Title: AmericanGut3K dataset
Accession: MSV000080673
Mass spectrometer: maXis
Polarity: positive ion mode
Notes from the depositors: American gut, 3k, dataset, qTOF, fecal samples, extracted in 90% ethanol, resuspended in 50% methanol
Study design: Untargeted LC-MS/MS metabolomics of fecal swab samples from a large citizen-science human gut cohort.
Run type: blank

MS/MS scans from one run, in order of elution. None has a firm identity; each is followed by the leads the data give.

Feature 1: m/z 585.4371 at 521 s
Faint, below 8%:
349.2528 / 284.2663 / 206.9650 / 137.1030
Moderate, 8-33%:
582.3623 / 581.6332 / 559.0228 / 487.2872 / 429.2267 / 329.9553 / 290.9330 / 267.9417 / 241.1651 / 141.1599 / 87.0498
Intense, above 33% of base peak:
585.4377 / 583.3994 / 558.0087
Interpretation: Ion formula probably C33H61O8+. A better scan would help confirm this. Some main peaks are unassigned, so the spectrum may be mixed.

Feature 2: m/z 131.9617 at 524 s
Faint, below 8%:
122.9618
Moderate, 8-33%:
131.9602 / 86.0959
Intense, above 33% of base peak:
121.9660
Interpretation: Reads as inorganic or metal-containing ion.

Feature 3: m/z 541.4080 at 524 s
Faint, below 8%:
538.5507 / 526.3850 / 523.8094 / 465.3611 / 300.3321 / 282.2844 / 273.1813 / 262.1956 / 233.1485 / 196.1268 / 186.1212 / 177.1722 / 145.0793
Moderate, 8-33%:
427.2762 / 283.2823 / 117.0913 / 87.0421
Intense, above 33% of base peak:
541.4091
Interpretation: Ion formula probably C29H58NaO7+. Another ion of the same compound would help confirm this.

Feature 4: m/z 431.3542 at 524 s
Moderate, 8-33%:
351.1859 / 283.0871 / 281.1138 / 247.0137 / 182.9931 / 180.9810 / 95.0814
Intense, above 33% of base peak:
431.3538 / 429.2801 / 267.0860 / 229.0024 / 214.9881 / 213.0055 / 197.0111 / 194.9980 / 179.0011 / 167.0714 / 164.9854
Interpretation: Ion formula probably C28H47O3+. A better scan would help confirm this. Some main peaks are unassigned, so the spectrum may be mixed.

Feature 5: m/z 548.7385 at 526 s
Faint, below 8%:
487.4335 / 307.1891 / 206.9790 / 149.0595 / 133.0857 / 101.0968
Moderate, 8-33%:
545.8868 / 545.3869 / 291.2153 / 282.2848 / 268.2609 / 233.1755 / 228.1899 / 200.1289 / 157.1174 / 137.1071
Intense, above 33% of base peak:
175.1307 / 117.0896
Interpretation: By mass alone: 137.1071 C8H13N2+, 101.0968 C6H13O+. No confident formula. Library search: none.

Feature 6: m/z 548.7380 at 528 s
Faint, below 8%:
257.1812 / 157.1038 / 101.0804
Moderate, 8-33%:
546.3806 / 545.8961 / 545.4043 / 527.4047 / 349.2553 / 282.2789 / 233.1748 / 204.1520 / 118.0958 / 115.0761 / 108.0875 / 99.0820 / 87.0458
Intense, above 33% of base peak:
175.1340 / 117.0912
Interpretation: By mass alone: 117.0912 C6H13O2+, 115.0761 C6H11O2+. No confident formula. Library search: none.

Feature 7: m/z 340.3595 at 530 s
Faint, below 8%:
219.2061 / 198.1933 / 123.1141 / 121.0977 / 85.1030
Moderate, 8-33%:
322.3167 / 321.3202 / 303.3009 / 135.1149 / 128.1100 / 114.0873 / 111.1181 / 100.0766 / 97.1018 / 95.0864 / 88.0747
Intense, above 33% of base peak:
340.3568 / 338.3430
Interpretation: Composition C22H46NO+; not identified further. A better scan would help confirm this.

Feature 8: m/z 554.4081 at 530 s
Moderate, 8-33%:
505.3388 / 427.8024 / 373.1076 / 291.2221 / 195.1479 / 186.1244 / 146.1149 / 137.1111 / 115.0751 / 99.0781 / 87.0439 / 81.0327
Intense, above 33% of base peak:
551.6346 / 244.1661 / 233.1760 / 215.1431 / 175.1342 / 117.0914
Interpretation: By mass alone: 117.0914 C6H13O2+, 87.0439 C4H7O2+. No confident formula. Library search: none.

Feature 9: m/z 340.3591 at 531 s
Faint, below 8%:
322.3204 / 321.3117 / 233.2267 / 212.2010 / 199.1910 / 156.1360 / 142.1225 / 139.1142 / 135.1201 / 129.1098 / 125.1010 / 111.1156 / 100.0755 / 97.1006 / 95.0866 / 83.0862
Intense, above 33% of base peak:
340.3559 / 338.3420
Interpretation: Composition C22H46NO+; not identified further. A better scan would help confirm this.

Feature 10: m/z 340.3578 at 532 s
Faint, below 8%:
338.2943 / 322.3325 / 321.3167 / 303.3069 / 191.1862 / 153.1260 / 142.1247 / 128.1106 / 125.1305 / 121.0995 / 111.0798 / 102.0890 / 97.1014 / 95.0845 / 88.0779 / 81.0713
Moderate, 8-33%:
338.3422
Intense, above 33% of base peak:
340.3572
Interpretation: Ion formula probably C22H46NO+. A better scan would help confirm this.

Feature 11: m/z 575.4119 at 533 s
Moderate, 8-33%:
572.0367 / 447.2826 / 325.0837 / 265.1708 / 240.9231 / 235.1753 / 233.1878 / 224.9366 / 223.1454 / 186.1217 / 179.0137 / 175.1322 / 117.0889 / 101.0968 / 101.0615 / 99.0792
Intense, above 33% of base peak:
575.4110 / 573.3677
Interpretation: By mass alone: 101.0968 C6H13O+. No confident formula. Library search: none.

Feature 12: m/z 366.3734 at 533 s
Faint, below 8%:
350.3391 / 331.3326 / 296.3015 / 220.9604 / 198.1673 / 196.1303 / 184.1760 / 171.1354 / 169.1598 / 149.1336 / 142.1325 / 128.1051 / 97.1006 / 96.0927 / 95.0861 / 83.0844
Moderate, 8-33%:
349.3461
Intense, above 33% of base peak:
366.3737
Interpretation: Tentatively the lipid FA 24:1 amide (C24H47NO, [M+H]+).

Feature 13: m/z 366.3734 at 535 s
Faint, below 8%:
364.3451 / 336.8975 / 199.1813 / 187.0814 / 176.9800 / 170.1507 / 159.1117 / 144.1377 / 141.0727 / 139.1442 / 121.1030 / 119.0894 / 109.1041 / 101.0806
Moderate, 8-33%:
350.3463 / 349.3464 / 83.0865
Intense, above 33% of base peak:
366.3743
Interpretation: Ion formula probably C24H48NO+.

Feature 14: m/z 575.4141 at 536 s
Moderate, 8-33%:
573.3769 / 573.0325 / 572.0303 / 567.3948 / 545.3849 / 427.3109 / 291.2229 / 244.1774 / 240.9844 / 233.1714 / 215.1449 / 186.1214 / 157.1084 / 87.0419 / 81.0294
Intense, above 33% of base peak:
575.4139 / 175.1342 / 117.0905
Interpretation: No confident formula. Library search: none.

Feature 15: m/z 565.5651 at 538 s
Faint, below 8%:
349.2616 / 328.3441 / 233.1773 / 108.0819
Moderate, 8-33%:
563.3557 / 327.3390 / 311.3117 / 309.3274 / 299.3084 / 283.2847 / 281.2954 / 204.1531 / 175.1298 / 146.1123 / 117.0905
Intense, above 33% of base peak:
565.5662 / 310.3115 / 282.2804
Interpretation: Ion formula probably C36H73N2O2+.
Ranked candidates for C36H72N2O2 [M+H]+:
  29% N-[2-(hexadecanoylamino)ethyl]octadecanamide, CCCCCCCCCCCCCCCCCC(=O)NCCNC(=O)CCCCCCCCCCCCCCC
  9% N-[4-(hexadecanoylamino)butyl]hexadecanamide, CCCCCCCCCCCCCCCC(=O)NCCCCNC(=O)CCCCCCCCCCCCCCC
  62% none of these
Annotated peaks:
  117.0905: C6H13O2+
  281.2954: C18H37N2+
  282.2804: C18H36NO+
  309.3274: C20H41N2+
  310.3115: C20H40NO+
  565.5662: precursor
